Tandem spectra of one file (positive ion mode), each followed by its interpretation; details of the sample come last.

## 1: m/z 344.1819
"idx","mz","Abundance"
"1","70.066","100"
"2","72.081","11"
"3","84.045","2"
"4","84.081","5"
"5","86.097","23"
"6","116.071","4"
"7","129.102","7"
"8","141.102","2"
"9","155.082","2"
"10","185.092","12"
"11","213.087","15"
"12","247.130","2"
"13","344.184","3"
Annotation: Tentatively Asp-Pro-Ile, CCC(C)C(NC(=O)C1CCCN1C(=O)C(N)CC(=O)O)C(=O)O or a related isomer (C15H25N3O6, [M+H]+). (p = 0.52). Eluted at 51 s.
Peak assignments: m/z 70.066 C4H8N+; m/z 72.081 C4H10N+; m/z 84.081 C5H10N+; m/z 86.097 C5H12N+; m/z 116.071 C5H10NO2+; m/z 185.092 C8H13N2O3+; m/z 213.087 C9H13N2O4+; m/z 344.184 C15H26N3O6+ (precursor)
Possible structures for C15H25N3O6 [M+H]+ (probability): Asp-Pro-Ile, CCC(C)C(NC(=O)C1CCCN1C(=O)C(N)CC(=O)O)C(=O)O (24%); Asp-Pro-Leu, CC(C)CC(NC(=O)C1CCCN1C(=O)C(N)CC(=O)O)C(=O)O (16%); none of these (60%)

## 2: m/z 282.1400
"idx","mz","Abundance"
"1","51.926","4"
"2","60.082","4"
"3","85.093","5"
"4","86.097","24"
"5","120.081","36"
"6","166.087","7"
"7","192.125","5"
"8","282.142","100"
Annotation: Unknown. Eluted at 71 s.

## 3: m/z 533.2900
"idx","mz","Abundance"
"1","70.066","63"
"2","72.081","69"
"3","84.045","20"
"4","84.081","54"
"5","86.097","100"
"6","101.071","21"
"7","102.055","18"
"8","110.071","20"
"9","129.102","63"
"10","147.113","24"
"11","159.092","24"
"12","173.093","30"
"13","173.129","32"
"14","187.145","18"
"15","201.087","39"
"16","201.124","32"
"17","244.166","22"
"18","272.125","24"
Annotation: Tentative formulas, best first: C27H42N4O5P+ (100% of fragment height). Fragments with one fitting formula: 173.129 C8H17N2O2+, 173.093 C7H13N2O3+, 159.092 C10H11N2+, 147.113 C6H15N2O2+, 110.071 C5H8N3+, 102.055 C4H8NO2+, 101.071 C4H9N2O+, 86.097 C5H12N+, 84.081 C5H10N+, 84.045 C4H6NO+, 72.081 C4H10N+, 70.066 C4H8N+. Eluted at 27 s.

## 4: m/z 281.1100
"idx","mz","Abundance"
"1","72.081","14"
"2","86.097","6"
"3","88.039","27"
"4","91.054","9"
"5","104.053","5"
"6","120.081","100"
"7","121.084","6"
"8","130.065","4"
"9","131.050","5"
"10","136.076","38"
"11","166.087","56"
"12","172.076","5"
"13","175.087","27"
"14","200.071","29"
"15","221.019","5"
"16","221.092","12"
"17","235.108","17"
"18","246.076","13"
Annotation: Fragments with one fitting formula: 136.076 C8H10NO+, 120.081 C8H10N+, 91.054 C7H7+, 88.039 C3H6NO2+, 86.097 C5H12N+, 72.081 C4H10N+. Eluted at 34 s.

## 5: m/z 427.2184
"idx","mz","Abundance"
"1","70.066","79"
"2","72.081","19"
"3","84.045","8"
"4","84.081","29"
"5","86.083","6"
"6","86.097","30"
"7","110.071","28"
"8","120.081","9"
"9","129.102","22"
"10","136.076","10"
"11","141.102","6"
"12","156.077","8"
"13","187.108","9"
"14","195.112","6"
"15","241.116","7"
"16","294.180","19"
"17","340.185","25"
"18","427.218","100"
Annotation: Best ion formula, uncertain: C19H31N4O7+. Another ion of the same compound would help confirm this. (p = 0.53). Eluted at 41 s.
Peak assignments: m/z 70.066 C4H8N+; m/z 72.081 C4H10N+; m/z 84.045 C4H6NO+; m/z 84.081 C5H10N+; m/z 86.097 C5H12N+; m/z 110.071 C5H8N3+; m/z 120.081 C8H10N+; m/z 136.076 C8H10NO+; m/z 141.102 C7H13N2O+; m/z 156.077 C6H10N3O2+; m/z 187.108 C8H15N2O3+; m/z 427.218 C19H31N4O7+ (precursor)

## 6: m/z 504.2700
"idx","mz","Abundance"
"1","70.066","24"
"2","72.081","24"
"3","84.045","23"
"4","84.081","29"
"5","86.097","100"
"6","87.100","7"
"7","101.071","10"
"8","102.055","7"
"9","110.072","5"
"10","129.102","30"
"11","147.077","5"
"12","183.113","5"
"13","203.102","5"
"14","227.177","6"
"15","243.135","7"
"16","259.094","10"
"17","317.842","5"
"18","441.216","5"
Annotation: Tentative formulas, best first: C26H38N3O7+ (83% of fragment height). Fragments with one fitting formula: 147.077 C5H11N2O3+, 102.055 C4H8NO2+, 101.071 C4H9N2O+, 86.097 C5H12N+, 84.081 C5H10N+, 84.045 C4H6NO+, 72.081 C4H10N+, 70.066 C4H8N+. Eluted at 72 s.

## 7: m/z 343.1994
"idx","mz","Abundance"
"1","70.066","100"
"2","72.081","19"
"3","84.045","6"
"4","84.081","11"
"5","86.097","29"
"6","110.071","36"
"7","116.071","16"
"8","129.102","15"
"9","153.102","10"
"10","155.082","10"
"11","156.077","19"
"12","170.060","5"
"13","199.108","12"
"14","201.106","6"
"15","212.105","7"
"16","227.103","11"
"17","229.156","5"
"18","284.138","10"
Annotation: Tentatively Leu-Asn-Pro, CC(C)CC(N)C(=O)NC(CC(N)=O)C(=O)N1CCCC1C(=O)O or a related isomer (C15H26N4O5, [M+H]+). (p = 0.51). Eluted at 35 s.
Peak assignments: m/z 70.066 C4H8N+; m/z 72.081 C4H10N+; m/z 84.045 C4H6NO+; m/z 84.081 C5H10N+; m/z 86.097 C5H12N+; m/z 110.071 C5H8N3+; m/z 116.071 C5H10NO2+; m/z 153.102 C8H13N2O+; m/z 155.082 C7H11N2O2+; m/z 156.077 C6H10N3O2+; m/z 170.060 C11H8NO+; m/z 199.108 C9H15N2O3+; m/z 227.103 C10H15N2O4+; m/z 229.156 C11H21N2O3+; m/z 284.138 C13H20N2O5+•
Possible structures for C15H26N4O5 [M+H]+ (probability): Leu-Asn-Pro, CC(C)CC(N)C(=O)NC(CC(N)=O)C(=O)N1CCCC1C(=O)O (38%); Ile-Asn-Pro, CCC(C)C(N)C(=O)NC(CC(N)=O)C(=O)N1CCCC1C(=O)O (7%); none of these (55%)

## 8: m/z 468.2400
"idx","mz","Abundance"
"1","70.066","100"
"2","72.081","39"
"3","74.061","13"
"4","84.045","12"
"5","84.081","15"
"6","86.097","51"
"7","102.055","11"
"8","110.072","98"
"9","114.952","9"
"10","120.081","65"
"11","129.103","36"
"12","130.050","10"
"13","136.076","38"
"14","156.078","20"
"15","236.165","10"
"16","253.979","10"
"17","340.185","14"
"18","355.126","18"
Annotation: Fragments with one fitting formula: 136.076 C8H10NO+, 130.050 C5H8NO3+, 120.081 C8H10N+, 110.072 C5H8N3+, 102.055 C4H8NO2+, 86.097 C5H12N+, 84.081 C5H10N+, 84.045 C4H6NO+, 74.061 C3H8NO+, 72.081 C4H10N+, 70.066 C4H8N+. Eluted at 37 s.

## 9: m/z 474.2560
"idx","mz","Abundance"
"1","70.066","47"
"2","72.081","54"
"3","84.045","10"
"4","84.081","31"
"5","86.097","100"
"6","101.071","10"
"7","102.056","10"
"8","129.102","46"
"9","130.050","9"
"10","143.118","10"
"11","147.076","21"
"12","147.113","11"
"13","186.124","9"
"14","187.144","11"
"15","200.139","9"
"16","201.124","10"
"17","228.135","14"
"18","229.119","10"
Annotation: Ion C20H36N5O8+, likely [M+H]+ of C20H35N5O8; structure open. (p = 0.75). Eluted at 40 s.
Peak assignments: m/z 70.066 C4H8N+; m/z 72.081 C4H10N+; m/z 84.045 C4H6NO+; m/z 84.081 C5H10N+; m/z 86.097 C5H12N+; m/z 101.071 C4H9N2O+; m/z 102.056 C4H8NO2+; m/z 130.050 C5H8NO3+; m/z 143.118 C7H15N2O+; m/z 147.076 C5H11N2O3+; m/z 147.113 C6H15N2O2+; m/z 186.124 C8H16N3O2+; m/z 187.144 C9H19N2O2+; m/z 200.139 C9H18N3O2+; m/z 201.124 C9H17N2O3+; m/z 229.119 C10H17N2O4+

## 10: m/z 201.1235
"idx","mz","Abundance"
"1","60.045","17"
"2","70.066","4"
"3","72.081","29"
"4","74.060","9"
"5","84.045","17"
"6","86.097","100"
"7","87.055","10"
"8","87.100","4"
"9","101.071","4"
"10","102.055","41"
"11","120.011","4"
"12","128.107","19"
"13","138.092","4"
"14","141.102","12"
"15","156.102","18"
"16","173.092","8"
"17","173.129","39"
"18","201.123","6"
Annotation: Ion C9H17N2O3+, likely [M+H]+ of C9H16N2O3; structure open. Class: Carboxylic acids and derivatives. (p = 0.86). Eluted at 42 s.
Peak assignments: m/z 60.045 C2H6NO+; m/z 72.081 C4H10N+; m/z 74.060 C3H8NO+; m/z 84.045 C4H6NO+; m/z 86.097 C5H12N+; m/z 87.055 C3H7N2O+; m/z 102.055 C4H8NO2+ (C5H9NO lost); m/z 128.107 C7H14NO+ (C2H3NO2 lost); m/z 141.102 C7H13N2O+ (C2H4O2 lost); m/z 156.102 C8H14NO2+ (CH3NO lost); m/z 173.092 C7H13N2O3+ (C2H4 lost); m/z 173.129 C8H17N2O2+ (CO lost); m/z 201.123 C9H17N2O3+ (precursor)
Possible structures for C9H16N2O3 [M+H]+ (probability): Cyclo-(Ile-Ser), CCC(C)C1NC(=O)C(CO)NC1=O (29%); CC(C)CC1N=C(O)C(CO)N=C1O (19%); none of these (52%)

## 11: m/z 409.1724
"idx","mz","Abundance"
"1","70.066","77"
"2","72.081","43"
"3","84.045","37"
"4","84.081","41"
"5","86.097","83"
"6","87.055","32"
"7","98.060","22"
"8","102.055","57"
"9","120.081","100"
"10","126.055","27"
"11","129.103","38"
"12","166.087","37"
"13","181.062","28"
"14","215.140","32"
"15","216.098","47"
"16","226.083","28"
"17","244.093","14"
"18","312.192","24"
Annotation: Tentatively Gln-Asp-Phe, NC(=O)CCC(N)C(=O)NC(CC(=O)O)C(=O)NC(Cc1ccccc1)C(=O)O or a related isomer (C18H24N4O7, [M+H]+). Class: Polypeptides. This scan alone may not settle the call. (p = 0.63). Eluted at 48 s.
Peak assignments: m/z 70.066 C4H8N+; m/z 72.081 C4H10N+; m/z 84.045 C4H6NO+; m/z 84.081 C5H10N+; m/z 86.097 C5H12N+; m/z 87.055 C3H7N2O+; m/z 98.060 C5H8NO+; m/z 102.055 C4H8NO2+; m/z 120.081 C8H10N+; m/z 126.055 C6H8NO2+; m/z 166.087 C9H12NO2+; m/z 181.062 C8H9N2O3+; m/z 215.140 C10H19N2O3+; m/z 216.098 C8H14N3O4+; m/z 226.083 C9H12N3O4+; m/z 244.093 C9H14N3O5+
Possible structures for C18H24N4O7 [M+H]+ (probability): Gln-Asp-Phe, NC(=O)CCC(N)C(=O)NC(CC(=O)O)C(=O)NC(Cc1ccccc1)C(=O)O (63%); none of these (37%)

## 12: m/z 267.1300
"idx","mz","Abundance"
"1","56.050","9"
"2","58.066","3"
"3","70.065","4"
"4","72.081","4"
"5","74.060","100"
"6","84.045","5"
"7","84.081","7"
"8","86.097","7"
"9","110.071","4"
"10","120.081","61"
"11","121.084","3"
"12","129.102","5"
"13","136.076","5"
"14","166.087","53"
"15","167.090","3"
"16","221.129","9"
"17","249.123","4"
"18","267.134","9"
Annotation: Fragments with one fitting formula: 86.097 C5H12N+, 84.081 C5H10N+, 84.045 C4H6NO+, 74.060 C3H8NO+, 56.050 C3H6N+. Eluted at 32 s.

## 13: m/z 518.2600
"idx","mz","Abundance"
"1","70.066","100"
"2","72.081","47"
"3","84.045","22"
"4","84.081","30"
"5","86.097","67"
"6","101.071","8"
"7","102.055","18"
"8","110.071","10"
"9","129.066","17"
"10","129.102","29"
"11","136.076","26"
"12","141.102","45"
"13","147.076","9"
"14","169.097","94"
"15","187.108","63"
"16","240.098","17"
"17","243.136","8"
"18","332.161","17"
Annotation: Fragments with one fitting formula: 169.097 C8H13N2O2+, 147.076 C5H11N2O3+, 141.102 C7H13N2O+, 136.076 C8H10NO+, 129.066 C5H9N2O2+, 110.071 C5H8N3+, 102.055 C4H8NO2+, 101.071 C4H9N2O+, 86.097 C5H12N+, 84.081 C5H10N+, 84.045 C4H6NO+, 72.081 C4H10N+, 70.066 C4H8N+. Eluted at 41 s.

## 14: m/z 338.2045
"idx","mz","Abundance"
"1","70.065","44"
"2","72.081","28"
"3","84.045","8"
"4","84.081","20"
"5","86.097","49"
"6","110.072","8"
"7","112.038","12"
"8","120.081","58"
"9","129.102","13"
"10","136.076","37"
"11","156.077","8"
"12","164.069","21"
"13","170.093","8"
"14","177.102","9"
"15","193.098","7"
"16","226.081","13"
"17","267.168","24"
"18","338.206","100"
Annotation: Best ion formula, uncertain: C15H29N3NaO4+. (p = 0.69). Eluted at 44 s.
Peak assignments: m/z 70.065 C4H8N+; m/z 72.081 C4H10N+; m/z 84.045 C4H6NO+; m/z 84.081 C5H10N+; m/z 86.097 C5H12N+; m/z 110.072 C5H8N3+; m/z 112.038 C3H7NNaO2+; m/z 120.081 C8H10N+; m/z 136.076 C8H10NO+; m/z 156.077 C6H10N3O2+; m/z 164.069 C7H11NNaO2+; m/z 170.093 C7H12N3O2+; m/z 177.102 C10H13N2O+; m/z 226.081 C7H13N3NaO4+; m/z 267.168 C12H24N2NaO3+ (C3H5NO lost); m/z 338.206 C15H29N3NaO4+ (precursor)

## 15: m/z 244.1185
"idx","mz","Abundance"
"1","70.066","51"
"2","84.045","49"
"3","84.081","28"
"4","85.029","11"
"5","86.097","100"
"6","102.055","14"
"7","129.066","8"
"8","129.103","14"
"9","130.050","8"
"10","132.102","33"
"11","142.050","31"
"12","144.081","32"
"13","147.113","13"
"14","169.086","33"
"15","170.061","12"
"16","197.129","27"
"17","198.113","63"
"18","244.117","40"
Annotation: Ion C11H18NO5+, likely [M+H]+ of C11H17NO5; structure open. Class: Carboxylic acids and derivatives. (p = 0.74). Eluted at 42 s.
Peak assignments: m/z 70.066 C4H8N+; m/z 84.045 C4H6NO+; m/z 84.081 C5H10N+; m/z 85.029 C4H5O2+; m/z 86.097 C5H12N+; m/z 102.055 C4H8NO2+; m/z 130.050 C5H8NO3+; m/z 132.102 C6H14NO2+; m/z 142.050 C6H8NO3+; m/z 144.081 C10H10N+; m/z 169.086 C9H13O3+ (C2H5NO2 lost); m/z 198.113 C10H16NO3+ (CH2O2 lost); m/z 244.117 C11H18NO5+ (precursor)

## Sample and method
Species: Mus musculus
MS platform: Q Exactive
Preparation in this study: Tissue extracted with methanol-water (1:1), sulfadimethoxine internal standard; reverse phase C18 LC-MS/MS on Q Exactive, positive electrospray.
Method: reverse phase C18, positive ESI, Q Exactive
Extract: methanol-water (1:1)
Dataset: ABX 3D Mouse Plates 1-16
